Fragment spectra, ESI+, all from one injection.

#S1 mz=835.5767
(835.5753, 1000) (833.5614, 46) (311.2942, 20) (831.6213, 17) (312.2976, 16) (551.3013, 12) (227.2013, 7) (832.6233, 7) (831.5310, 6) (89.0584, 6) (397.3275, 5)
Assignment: The ion is C42H84NaO14+. This ion alone may not settle the call. Retention 470 s.

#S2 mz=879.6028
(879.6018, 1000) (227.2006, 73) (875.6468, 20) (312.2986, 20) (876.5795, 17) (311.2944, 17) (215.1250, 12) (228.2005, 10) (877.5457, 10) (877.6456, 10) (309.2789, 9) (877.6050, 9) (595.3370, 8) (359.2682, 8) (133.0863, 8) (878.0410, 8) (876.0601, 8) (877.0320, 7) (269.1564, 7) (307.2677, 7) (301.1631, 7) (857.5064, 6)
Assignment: Tentative composition C44H88NaO15+. This ion alone may not settle the call. Retention 471 s.

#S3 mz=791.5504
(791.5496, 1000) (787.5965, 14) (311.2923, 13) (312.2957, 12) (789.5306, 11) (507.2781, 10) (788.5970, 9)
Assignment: Tentative composition C41H80N2O10P+. This scan alone may not settle the call. Retention 471 s.

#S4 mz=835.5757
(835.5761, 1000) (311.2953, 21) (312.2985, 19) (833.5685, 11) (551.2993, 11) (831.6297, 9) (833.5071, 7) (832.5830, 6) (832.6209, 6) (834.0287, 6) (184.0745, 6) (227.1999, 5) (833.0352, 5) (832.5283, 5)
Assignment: Tentative composition C42H84NaO14+. This ion alone may not settle the call. Retention 471 s.

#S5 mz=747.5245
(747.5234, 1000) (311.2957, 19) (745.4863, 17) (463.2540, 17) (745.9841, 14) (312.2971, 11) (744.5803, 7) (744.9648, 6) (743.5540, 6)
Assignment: Tentative composition C38H76NaO12+. This scan alone may not settle the call. Retention 472 s.

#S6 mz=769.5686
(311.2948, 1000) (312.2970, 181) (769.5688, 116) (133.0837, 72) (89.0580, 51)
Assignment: The ion is C40H81O13+. This scan alone may not settle the call. Retention 472 s.

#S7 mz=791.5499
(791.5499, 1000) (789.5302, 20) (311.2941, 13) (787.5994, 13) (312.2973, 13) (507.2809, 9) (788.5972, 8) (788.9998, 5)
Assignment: Tentative composition C41H80N2O10P+. This scan alone may not settle the call. Retention 472 s.

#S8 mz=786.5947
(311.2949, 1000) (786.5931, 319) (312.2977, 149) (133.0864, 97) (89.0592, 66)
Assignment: Tentative composition C40H84NO13+. This ion alone may not settle the call. Retention 472 s.

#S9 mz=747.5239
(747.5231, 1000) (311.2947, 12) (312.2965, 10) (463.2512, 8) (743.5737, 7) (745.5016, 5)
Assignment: Tentative composition C38H76NaO12+. Retention 473 s.

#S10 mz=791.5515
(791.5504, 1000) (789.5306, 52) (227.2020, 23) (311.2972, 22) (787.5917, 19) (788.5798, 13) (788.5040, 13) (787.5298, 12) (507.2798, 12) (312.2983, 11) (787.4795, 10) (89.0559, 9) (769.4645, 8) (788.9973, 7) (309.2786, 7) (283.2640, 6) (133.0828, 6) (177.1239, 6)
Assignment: Tentative composition C41H80N2O10P+. This scan alone may not settle the call. Retention 474 s.

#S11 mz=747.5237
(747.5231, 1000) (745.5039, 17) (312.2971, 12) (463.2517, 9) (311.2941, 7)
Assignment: Tentative composition C38H76NaO12+. Retention 474 s.

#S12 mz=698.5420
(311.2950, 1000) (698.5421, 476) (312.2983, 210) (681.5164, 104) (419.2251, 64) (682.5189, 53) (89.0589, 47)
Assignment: Tentative composition C36H76NO11+. This ion alone may not settle the call. Retention 474 s.

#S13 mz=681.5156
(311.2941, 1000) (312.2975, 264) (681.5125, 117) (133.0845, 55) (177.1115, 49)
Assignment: [M+H]+ of C36H72O11; a weak lead is CCCCCCCCCCCCCCCCCC(=O)OCCOCCOCCOCCOCCOCCOCCOCCOCCO or something close to it. Retention 474 s.
Possible structures for C36H72O11 [M+H]+ (probability): CCCCCCCCCCCCCCCCCC(=O)OCCOCCOCCOCCOCCOCCOCCOCCOCCO, p=0.68; not listed, p=0.32
Fragment ions: 133.0845: C6H13O3+; 177.1115: C8H17O4+; 311.2941: C20H39O2+; 681.5125: C36H73O11+ precursor

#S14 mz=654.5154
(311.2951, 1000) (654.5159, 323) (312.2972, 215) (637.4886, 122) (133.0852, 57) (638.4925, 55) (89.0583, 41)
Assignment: Tentative composition C34H72NO10+. This ion alone may not settle the call. Retention 477 s.

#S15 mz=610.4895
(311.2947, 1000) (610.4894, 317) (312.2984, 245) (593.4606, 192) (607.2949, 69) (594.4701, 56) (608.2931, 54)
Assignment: The ion is C32H68NO9+. This ion alone may not settle the call. Retention 478 s.

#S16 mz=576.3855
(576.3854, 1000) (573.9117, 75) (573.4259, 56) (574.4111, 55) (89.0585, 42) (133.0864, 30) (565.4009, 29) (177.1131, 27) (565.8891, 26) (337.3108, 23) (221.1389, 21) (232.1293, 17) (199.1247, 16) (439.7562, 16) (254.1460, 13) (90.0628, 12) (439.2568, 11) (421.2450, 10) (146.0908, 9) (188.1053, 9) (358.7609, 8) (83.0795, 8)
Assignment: Small ions: 89.0585 C4H9O2+. Often a marker: 89.0585 (polyethylene glycol unit); isomers are possible. No confident formula. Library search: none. Retention 482 s.

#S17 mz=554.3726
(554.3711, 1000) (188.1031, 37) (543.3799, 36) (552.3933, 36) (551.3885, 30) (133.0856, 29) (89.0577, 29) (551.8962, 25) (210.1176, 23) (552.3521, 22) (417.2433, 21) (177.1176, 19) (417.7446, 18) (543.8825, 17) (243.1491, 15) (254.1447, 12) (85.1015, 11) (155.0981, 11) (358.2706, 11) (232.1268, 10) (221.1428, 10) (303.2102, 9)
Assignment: Small ions: 133.0856 C6H13O3+, 85.1015 C6H13+. Often a marker: 133.0856 (polyethylene glycol unit); isomers are possible. No confident formula. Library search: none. Retention 484 s.

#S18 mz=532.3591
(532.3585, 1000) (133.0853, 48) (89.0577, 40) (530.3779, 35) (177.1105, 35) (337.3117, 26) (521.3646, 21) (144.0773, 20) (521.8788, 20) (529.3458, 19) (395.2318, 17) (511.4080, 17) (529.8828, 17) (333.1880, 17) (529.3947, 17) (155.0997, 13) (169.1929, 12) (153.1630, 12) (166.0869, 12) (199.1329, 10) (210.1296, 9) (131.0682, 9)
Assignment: Small ions: 153.1630 C11H21+, 133.0853 C6H13O3+. Often a marker: 133.0853 (polyethylene glycol unit); isomers are possible. No confident formula. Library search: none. Retention 485 s.

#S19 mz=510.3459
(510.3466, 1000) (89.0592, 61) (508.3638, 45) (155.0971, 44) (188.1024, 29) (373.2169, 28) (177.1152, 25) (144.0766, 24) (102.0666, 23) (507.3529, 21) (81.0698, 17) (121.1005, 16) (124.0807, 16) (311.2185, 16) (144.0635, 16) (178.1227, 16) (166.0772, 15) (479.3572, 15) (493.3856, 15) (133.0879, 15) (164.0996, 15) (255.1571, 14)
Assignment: Tentative composition C25H54NO5P2+. This scan alone may not settle the call. Retention 485 s.

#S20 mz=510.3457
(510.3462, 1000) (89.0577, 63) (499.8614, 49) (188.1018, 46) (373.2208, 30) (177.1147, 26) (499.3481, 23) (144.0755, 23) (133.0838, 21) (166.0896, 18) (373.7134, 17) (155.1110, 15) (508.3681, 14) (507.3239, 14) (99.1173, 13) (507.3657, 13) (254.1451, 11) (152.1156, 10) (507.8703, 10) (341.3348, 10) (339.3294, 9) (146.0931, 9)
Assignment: Tentative composition C25H54NO5P2+. This scan alone may not settle the call. Retention 486 s.

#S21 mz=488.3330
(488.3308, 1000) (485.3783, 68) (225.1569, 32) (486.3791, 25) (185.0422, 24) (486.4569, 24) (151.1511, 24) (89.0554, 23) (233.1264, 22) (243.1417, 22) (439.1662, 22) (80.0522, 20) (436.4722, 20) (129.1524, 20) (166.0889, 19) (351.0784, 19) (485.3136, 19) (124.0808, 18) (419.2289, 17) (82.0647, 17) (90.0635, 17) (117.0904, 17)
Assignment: Small ions: 117.0904 C6H13O2+, 82.0647 C5H8N+. No confident formula. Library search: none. Retention 487 s.

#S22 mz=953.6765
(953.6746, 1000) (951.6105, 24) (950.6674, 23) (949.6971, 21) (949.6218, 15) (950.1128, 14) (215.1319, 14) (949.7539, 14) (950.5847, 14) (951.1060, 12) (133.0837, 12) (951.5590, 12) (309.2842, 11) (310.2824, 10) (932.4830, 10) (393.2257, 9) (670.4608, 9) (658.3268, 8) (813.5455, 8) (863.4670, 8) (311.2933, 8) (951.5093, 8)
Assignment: The ion is C48H98NaO16+. This ion alone may not settle the call. Retention 488 s.
